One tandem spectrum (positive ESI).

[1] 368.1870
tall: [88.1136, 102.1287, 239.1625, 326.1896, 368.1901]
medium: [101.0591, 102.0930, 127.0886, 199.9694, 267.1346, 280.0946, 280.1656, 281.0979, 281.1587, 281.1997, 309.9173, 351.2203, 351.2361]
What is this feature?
Small ions: 102.1287 C6H16N+. Formula: undetermined. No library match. RT 10.9 min.

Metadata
Organism or sample type: Homo sapiens
Study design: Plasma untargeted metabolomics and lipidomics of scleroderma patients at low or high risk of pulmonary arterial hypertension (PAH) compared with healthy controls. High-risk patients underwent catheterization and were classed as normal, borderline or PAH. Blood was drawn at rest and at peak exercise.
Treatment: rest
Clinical group: healthy control
Method: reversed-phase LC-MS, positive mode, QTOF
Material: plasma
Data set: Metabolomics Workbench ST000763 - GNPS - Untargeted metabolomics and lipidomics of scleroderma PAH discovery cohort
